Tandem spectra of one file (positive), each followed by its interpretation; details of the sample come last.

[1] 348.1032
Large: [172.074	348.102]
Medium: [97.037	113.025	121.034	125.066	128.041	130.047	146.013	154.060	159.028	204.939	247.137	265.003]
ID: The ion is C12H18N3O9+. A better scan would help confirm this. Retention time: 1.6 min.

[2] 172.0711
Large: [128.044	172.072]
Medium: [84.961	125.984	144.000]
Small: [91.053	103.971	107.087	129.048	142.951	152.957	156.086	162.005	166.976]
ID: The ion is C6H10N3O3+. A better scan would help confirm this. Retention time: 1.6 min.

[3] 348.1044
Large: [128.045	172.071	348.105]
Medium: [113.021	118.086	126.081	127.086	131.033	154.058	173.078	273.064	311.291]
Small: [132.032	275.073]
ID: Likely Cc1ncc([N+](=O)[O-])n1CCOC1OC(C(=O)O)C(O)C(O)C1O or a close isomer (C12H17N3O9, [M+H]+). Class: Organooxygen compounds. Retention time: 1.6 min.
Possible structures for C12H17N3O9 [M+H]+ (probability): 0.75 Cc1ncc([N+](=O)[O-])n1CCOC1OC(C(=O)O)C(O)C(O)C1O | 0.25 something else
Assigned peaks: 118.086 C5H12NO2+ | 128.045 C4H6N3O2+ | 131.033 C5H7O4+ | 172.071 C6H10N3O3+ | 348.105 C12H18N3O9+ (precursor)

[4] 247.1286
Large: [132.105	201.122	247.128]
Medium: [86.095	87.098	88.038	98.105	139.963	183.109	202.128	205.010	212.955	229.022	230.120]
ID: Best ion formula, uncertain: C10H19N2O5+. Another ion of the same compound would help confirm this. Retention time: 2.0 min.

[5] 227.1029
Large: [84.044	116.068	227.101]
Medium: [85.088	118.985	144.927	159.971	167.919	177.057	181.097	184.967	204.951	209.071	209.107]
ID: C10H15N2O4+; most likely C10H14N2O4 as [M+H]+. No structure assigned. Retention time: 2.1 min.

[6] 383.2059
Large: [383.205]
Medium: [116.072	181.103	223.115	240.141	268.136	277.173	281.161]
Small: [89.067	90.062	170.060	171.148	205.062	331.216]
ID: Small ions: 171.148 C9H19N2O+. Formula: undetermined. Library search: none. Retention time: 2.1 min.

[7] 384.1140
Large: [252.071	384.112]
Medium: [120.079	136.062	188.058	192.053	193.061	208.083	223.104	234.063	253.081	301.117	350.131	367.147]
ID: [M+H]+ of C14H17N5O8; best candidate, uncertain: S-N6-succinyladenosine, O=C(O)CC(Nc1ncnc2c1ncn2C1OC(CO)C(O)C1O)C(=O)O. A better scan would help confirm this. Retention time: 2.2 min.
Possible structures for C14H17N5O8 [M+H]+ (probability): 0.66 S-N6-succinyladenosine, O=C(O)CC(Nc1ncnc2c1ncn2C1OC(CO)C(O)C1O)C(=O)O | 0.34 something else
Assigned peaks: 188.058 C10H8N2O2+• | 192.053 C9H8N2O3+• | 193.061 C9H9N2O3+ | 208.083 C8H10N5O2+ | 252.071 C8H14NO8+ | 253.081 C11H13N2O5+ | 384.112 C14H18N5O8+ (precursor)

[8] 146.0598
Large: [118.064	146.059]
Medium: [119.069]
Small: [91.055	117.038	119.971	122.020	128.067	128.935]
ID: Best ion formula, uncertain: C9H8NO+. A better scan would help confirm this. Retention time: 2.3 min.

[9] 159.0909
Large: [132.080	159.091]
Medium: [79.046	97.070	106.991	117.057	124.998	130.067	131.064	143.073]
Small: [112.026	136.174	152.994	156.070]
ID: Neutral losses: HCN to 132.080. Small ions: 132.080 C9H10N+. Formula: undetermined. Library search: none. Retention time: 2.3 min.

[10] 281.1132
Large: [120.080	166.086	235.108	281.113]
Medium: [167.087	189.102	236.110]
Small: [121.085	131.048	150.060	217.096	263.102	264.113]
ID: [M+H]+ of C13H16N2O5; best candidate, uncertain: beta-aspartyl-phenylalanine, NC(CC(=O)NC(Cc1ccccc1)C(=O)O)C(=O)O. Retention time: 2.3 min.
Possible structures for C13H16N2O5 [M+H]+ (probability): 0.59 beta-aspartyl-phenylalanine, NC(CC(=O)NC(Cc1ccccc1)C(=O)O)C(=O)O | 0.05 Asp-Phe, NC(CC(=O)O)C(=O)NC(Cc1ccccc1)C(=O)O | 0.36 something else
Assigned peaks: 120.080 C8H10N+ | 166.086 C9H12NO2+ | 189.102 C11H13N2O+ | 235.108 C12H15N2O3+ | 263.102 C13H15N2O4+ | 281.113 C13H17N2O5+ (precursor)

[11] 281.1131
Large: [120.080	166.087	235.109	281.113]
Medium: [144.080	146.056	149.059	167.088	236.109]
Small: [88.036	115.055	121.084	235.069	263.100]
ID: C13H17N2O5+; most likely C13H16N2O5 as [M+H]+. No structure assigned. A better scan would help confirm this. Retention time: 2.3 min.
Possible structures for C13H16N2O5 [M+H]+ (probability): 0.23 Asp-Phe, NC(CC(=O)O)C(=O)NC(Cc1ccccc1)C(=O)O | 0.12 H-phe-asp-oh, NC(Cc1ccccc1)C(=O)NC(CC(=O)O)C(=O)O | 0.10 beta-aspartyl-phenylalanine, NC(CC(=O)NC(Cc1ccccc1)C(=O)O)C(=O)O | 0.03 COC(=O)NCC(=O)NC(Cc1ccccc1)C(=O)O | 0.52 something else
Assigned peaks: 120.080 C8H10N+ | 144.080 C10H10N+ | 149.059 C9H9O2+ | 166.087 C9H12NO2+ | 281.113 C13H17N2O5+ (precursor)

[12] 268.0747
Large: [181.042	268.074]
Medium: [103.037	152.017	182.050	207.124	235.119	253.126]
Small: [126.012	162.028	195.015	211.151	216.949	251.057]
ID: Best ion formula, uncertain: C11H14N3O3S+. Retention time: 2.3 min.
Assigned peaks: 126.012 C4H4N3S+ | 181.042 C8H9N2OS+ | 182.050 C8H10N2OS+• | 268.074 C11H14N3O3S+ (precursor)

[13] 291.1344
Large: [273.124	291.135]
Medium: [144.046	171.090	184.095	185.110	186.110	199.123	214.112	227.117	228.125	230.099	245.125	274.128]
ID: Best ion formula, uncertain: C15H19N2O4+. Retention time: 2.4 min.
Assigned peaks: 199.123 C13H15N2+ | 227.117 C14H15N2O+ | 273.124 C15H17N2O3+ | 291.135 C15H19N2O4+ (precursor)

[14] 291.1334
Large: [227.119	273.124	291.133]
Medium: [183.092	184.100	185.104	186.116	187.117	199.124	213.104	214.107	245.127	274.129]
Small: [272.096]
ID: Best ion formula, uncertain: C15H19N2O4+. A better scan would help confirm this. Retention time: 2.4 min.

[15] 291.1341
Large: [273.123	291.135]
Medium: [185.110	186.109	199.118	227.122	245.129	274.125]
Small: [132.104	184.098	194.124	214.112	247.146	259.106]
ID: C15H19N2O4+; most likely C15H18N2O4 as [M+H]+. No structure assigned. Retention time: 2.4 min.
Assigned peaks: 259.106 C14H15N2O3+ | 273.123 C15H17N2O3+ | 291.135 C15H19N2O4+ (precursor)

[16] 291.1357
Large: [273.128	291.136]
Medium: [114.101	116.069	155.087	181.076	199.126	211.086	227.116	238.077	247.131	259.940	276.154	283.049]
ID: Best ion formula, uncertain: C15H24KO3+. Another ion of the same compound would help confirm this. Retention time: 2.4 min.

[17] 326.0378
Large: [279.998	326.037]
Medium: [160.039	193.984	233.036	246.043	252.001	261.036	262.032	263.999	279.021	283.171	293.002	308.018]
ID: Best ion formula, uncertain: C11H12N5O3S2+. Retention time: 2.5 min.

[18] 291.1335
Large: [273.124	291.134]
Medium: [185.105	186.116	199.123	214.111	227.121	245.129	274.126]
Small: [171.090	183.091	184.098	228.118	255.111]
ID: C15H19N2O4+; most likely C15H18N2O4 as [M+H]+. No structure assigned. A better scan would help confirm this. Retention time: 2.5 min.
Assigned peaks: 199.123 C13H15N2+ | 245.129 C14H17N2O2+ | 273.124 C15H17N2O3+ | 291.134 C15H19N2O4+ (precursor)

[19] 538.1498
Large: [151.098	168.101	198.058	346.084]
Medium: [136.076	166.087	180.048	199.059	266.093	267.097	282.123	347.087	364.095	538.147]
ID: Small ions: 151.098 C7H11N4+, 136.076 C8H10NO+. Formula: undetermined. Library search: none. Retention time: 2.5 min.

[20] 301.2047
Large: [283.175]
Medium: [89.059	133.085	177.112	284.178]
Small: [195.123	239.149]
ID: Small ions: 89.059 C4H9O2+. Formula: undetermined. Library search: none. Retention time: 2.5 min.

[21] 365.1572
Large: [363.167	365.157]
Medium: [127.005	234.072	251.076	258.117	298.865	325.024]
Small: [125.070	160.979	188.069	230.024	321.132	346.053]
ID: The ion is C14H30KO8+. Another ion of the same compound would help confirm this. Retention time: 2.6 min.

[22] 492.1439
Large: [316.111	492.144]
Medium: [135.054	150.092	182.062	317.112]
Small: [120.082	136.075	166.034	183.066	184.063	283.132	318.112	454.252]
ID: Best ion formula, uncertain: C22H26N3O8S+. Retention time: 2.7 min.
Possible structures for C22H25N3O8S [M+H]+ (probability): 0.17 COc1c(C)cnc(CSc2nc3ccc(OC4OC(C(=O)O)C(O)C(O)C4O)cc3[nH]2)c1C (in silico) | 0.83 something else
Assigned peaks: 135.054 C7H7N2O+ | 136.075 C8H10NO+ | 150.092 C9H12NO+ | 166.034 C4H8NO6+ | 182.062 C9H12NOS+ | 316.111 C16H18N3O2S+ | 492.144 C22H26N3O8S+ (precursor)

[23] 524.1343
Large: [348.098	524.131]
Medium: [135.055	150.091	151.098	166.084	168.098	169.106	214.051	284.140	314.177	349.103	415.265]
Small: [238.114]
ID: Small ions: 151.098 C7H11N4+, 150.091 C9H12NO+. Formula: undetermined. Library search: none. Retention time: 2.7 min.

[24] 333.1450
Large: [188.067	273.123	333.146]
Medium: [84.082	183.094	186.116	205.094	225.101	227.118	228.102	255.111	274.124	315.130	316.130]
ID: Neutral losses: C2H4O2 to 273.123. Formula: undetermined. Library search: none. Retention time: 2.7 min.

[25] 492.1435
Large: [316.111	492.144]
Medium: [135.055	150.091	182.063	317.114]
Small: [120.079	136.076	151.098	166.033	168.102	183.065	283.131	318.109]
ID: Best ion formula, uncertain: C22H26N3O8S+. Retention time: 2.7 min.
Possible structures for C22H25N3O8S [M+H]+ (probability): 0.17 COc1c(C)cnc(CSc2nc3ccc(OC4OC(C(=O)O)C(O)C(O)C4O)cc3[nH]2)c1C (in silico) | 0.83 something else
Assigned peaks: 135.055 C7H7N2O+ | 150.091 C9H12NO+ | 168.102 C9H14NO2+ | 182.063 C9H12NOS+ | 316.111 C16H18N3O2S+ | 492.144 C22H26N3O8S+ (precursor)

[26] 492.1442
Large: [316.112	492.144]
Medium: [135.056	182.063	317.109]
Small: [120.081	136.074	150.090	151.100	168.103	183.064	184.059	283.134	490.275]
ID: Best ion formula, uncertain: C22H26N3O8S+. Retention time: 2.7 min.
Possible structures for C22H25N3O8S [M+H]+ (probability): 0.17 COc1c(C)cnc(CSc2nc3ccc(OC4OC(C(=O)O)C(O)C(O)C4O)cc3[nH]2)c1C (in silico) | 0.83 something else
Assigned peaks: 120.081 C8H10N+ | 182.063 C9H12NOS+ | 316.112 C16H18N3O2S+ | 317.109 C20H17N2S+ | 492.144 C22H26N3O8S+ (precursor)

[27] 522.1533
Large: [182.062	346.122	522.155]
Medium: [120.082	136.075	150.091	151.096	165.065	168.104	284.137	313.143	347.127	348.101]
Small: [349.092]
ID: C23H28N3O9S+; most likely C23H27N3O9S as [M+H]+. No structure assigned. Retention time: 2.7 min.
Assigned peaks: 136.075 C8H10NO+ | 150.091 C9H12NO+ | 165.065 C8H9N2O2+ | 348.101 C16H18N3O4S+ | 349.092 C17H17O8+ | 522.155 C23H28N3O9S+ (precursor)

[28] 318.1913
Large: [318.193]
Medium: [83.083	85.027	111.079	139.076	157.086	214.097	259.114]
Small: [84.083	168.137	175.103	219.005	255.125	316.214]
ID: Formula: undetermined. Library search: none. Retention time: 2.7 min.

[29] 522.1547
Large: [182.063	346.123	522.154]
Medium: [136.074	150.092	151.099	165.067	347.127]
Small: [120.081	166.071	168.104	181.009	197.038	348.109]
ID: C23H28N3O9S+; most likely C23H27N3O9S as [M+H]+. No structure assigned. Retention time: 2.7 min.
Assigned peaks: 120.081 C8H10N+ | 151.099 C9H13NO+• | 182.063 C9H12NOS+ | 346.123 C13H20N3O8+ | 522.154 C23H28N3O9S+ (precursor)

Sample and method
Organism: Homo sapiens
Instrument: maXis
Study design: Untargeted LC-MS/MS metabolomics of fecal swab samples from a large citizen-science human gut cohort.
Clinical group: unhealthy (not otherwise specified)
Material: feces
Extract: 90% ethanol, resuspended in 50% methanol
Dataset: AmericanGut3K dataset
